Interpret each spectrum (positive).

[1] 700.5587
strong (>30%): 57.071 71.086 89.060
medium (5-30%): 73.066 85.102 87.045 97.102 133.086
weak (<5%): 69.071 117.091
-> Fragments with one fitting formula: 133.086 C6H13O3+, 97.102 C7H13+. It comes off at 8.1 min.

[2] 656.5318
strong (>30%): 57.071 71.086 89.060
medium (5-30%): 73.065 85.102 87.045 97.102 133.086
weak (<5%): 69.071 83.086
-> Fragments with one fitting formula: 133.086 C6H13O3+, 97.102 C7H13+, 89.060 C4H9O2+, 87.045 C4H7O2+, 85.102 C6H13+. It comes off at 8.1 min.

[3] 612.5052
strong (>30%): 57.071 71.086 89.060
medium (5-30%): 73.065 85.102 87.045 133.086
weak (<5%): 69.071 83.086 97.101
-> Fragments with one fitting formula: 133.086 C6H13O3+, 89.060 C4H9O2+, 87.045 C4H7O2+, 85.102 C6H13+, 73.065 C4H9O+. It comes off at 8.1 min.

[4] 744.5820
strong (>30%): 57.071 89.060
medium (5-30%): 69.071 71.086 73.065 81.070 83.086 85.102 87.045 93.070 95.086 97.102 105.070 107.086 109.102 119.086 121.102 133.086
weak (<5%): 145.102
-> Fragments with one fitting formula: 133.086 C6H13O3+, 121.102 C9H13+, 119.086 C9H11+, 109.102 C8H13+, 107.086 C8H11+, 105.070 C8H9+, 97.102 C7H13+, 95.086 C7H11+, 93.070 C7H9+, 89.060 C4H9O2+, 87.045 C4H7O2+, 85.102 C6H13+, 83.086 C6H11+, 81.070 C6H9+. It comes off at 8.1 min.

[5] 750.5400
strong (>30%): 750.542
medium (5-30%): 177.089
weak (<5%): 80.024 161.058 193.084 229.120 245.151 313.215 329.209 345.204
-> Unknown. It comes off at 8.1 min.

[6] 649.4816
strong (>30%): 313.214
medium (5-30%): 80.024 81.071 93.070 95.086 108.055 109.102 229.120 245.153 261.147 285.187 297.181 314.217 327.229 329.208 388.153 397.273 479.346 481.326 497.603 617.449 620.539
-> Fragments with one fitting formula: 95.086 C7H11+, 93.070 C7H9+, 81.071 C6H9+, 80.024 C3H2N3+. It comes off at 8.2 min.

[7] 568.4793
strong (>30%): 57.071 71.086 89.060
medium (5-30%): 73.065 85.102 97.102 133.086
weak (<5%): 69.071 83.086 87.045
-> Fragments with one fitting formula: 133.086 C6H13O3+, 97.102 C7H13+, 89.060 C4H9O2+, 85.102 C6H13+. It comes off at 8.2 min.

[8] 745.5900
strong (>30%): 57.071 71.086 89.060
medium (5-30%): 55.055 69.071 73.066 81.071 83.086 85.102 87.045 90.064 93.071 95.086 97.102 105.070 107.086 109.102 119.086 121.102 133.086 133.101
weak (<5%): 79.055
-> Fragments with one fitting formula: 133.101 C10H13+, 133.086 C6H13O3+, 121.102 C9H13+, 119.086 C9H11+, 109.102 C8H13+, 107.086 C8H11+, 105.070 C8H9+, 97.102 C7H13+, 95.086 C7H11+, 93.071 C7H9+, 89.060 C4H9O2+. It comes off at 8.2 min.

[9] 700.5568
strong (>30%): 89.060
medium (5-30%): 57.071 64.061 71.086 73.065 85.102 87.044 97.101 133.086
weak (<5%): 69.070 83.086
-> Fragments with one fitting formula: 133.086 C6H13O3+, 97.101 C7H13+, 89.060 C4H9O2+, 87.044 C4H7O2+, 85.102 C6H13+, 73.065 C4H9O+, 71.086 C5H11+. It comes off at 8.2 min.

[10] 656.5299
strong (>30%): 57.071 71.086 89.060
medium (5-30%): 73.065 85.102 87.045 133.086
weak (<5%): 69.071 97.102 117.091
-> Fragments with one fitting formula: 133.086 C6H13O3+, 89.060 C4H9O2+, 87.045 C4H7O2+, 85.102 C6H13+, 73.065 C4H9O+. It comes off at 8.2 min.

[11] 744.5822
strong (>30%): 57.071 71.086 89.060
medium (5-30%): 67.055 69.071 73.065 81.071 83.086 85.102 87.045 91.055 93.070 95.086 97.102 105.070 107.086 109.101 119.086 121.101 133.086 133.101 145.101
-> Fragments with one fitting formula: 145.101 C11H13+, 133.101 C10H13+, 133.086 C6H13O3+, 121.101 C9H13+, 119.086 C9H11+, 109.101 C8H13+, 107.086 C8H11+, 105.070 C8H9+, 97.102 C7H13+, 95.086 C7H11+, 93.070 C7H9+, 91.055 C7H7+, 89.060 C4H9O2+, 87.045 C4H7O2+, 85.102 C6H13+, 83.086 C6H11+, 81.071 C6H9+, 73.065 C4H9O+. It comes off at 8.2 min.

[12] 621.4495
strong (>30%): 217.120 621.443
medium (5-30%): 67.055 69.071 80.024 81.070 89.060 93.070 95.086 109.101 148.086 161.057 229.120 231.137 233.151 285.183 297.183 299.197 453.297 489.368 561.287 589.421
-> Fragments with one fitting formula: 109.101 C8H13+, 95.086 C7H11+, 93.070 C7H9+, 89.060 C4H9O2+, 81.070 C6H9+. It comes off at 8.2 min.

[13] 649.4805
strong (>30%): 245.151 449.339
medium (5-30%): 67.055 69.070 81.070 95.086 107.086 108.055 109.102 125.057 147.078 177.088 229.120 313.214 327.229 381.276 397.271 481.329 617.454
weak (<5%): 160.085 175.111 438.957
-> Fragments with one fitting formula: 109.102 C8H13+, 107.086 C8H11+, 95.086 C7H11+, 81.070 C6H9+, 69.070 C5H9+, 67.055 C5H7+. It comes off at 8.2 min.

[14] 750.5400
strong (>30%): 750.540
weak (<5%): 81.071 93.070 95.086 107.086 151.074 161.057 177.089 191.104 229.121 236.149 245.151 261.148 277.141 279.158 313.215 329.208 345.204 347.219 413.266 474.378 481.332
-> Fragments with one fitting formula: 107.086 C8H11+, 95.086 C7H11+, 93.070 C7H9+, 81.071 C6H9+. It comes off at 8.2 min.

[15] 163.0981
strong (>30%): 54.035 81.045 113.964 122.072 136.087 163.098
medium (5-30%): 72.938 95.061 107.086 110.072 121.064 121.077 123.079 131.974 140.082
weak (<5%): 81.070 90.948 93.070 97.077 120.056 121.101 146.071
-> Fragments with one fitting formula: 146.071 C8H8N3+, 136.087 C7H10N3+, 122.072 C6H8N3+, 121.101 C9H13+, 121.077 C7H9N2+, 110.072 C5H8N3+, 107.086 C8H11+, 95.061 C5H7N2+, 81.045 C4H5N2+. It comes off at 8.2 min.

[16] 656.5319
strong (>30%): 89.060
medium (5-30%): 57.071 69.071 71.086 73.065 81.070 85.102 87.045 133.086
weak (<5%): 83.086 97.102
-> Fragments with one fitting formula: 133.086 C6H13O3+, 89.060 C4H9O2+, 87.045 C4H7O2+, 85.102 C6H13+, 81.070 C6H9+, 73.065 C4H9O+, 71.086 C5H11+. It comes off at 8.2 min.

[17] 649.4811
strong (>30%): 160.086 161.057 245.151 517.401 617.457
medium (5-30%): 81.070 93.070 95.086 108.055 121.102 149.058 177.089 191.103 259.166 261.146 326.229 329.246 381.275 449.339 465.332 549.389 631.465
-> Fragments with one fitting formula: 121.102 C9H13+, 95.086 C7H11+, 93.070 C7H9+, 81.070 C6H9+. It comes off at 8.3 min.

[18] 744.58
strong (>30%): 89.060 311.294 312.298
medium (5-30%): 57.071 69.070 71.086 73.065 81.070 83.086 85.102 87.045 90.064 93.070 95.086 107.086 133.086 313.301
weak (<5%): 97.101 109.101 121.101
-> Fragments with one fitting formula: 133.086 C6H13O3+, 107.086 C8H11+, 95.086 C7H11+, 93.070 C7H9+, 89.060 C4H9O2+, 87.045 C4H7O2+, 85.102 C6H13+, 83.086 C6H11+, 81.070 C6H9+, 73.065 C4H9O+, 71.086 C5H11+, 69.070 C5H9+. It comes off at 8.3 min.

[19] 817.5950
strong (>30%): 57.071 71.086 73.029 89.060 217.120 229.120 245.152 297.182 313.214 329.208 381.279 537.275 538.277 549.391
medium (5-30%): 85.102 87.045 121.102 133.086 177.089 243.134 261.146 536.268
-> Fragments with one fitting formula: 133.086 C6H13O3+, 121.102 C9H13+, 89.060 C4H9O2+, 87.045 C4H7O2+, 85.102 C6H13+, 73.029 C3H5O2+, 71.086 C5H11+. It comes off at 8.3 min.

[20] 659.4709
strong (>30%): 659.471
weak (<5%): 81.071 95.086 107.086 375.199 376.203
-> Fragments with one fitting formula: 107.086 C8H11+, 95.086 C7H11+, 81.071 C6H9+. It comes off at 8.3 min.

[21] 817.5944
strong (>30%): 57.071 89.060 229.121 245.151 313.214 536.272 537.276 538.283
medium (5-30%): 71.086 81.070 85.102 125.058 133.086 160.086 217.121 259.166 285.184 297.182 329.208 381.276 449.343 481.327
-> Fragments with one fitting formula: 133.086 C6H13O3+, 89.060 C4H9O2+, 85.102 C6H13+, 81.070 C6H9+, 71.086 C5H11+. It comes off at 8.3 min.

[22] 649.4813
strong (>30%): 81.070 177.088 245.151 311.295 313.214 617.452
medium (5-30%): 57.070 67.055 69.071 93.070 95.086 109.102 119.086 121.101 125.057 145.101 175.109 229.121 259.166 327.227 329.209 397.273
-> Fragments with one fitting formula: 145.101 C11H13+, 121.101 C9H13+, 119.086 C9H11+, 109.102 C8H13+, 95.086 C7H11+, 93.070 C7H9+, 81.070 C6H9+, 69.071 C5H9+, 57.070 C4H9+. It comes off at 8.4 min.

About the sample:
Source: Euphorbiaceae
Instrument: Q-Exactive Plus
Study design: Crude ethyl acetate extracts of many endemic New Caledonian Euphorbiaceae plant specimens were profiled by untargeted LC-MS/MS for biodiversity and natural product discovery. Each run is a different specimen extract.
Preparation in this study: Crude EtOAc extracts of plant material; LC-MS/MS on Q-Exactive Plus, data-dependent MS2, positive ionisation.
Method: Q-Exactive Plus, ddMS2, positive mode
Setting: New Caledonia
Extract: ethyl acetate
Material: plant crude extract
Data set: New Caledonian Euphorbiaceae part2
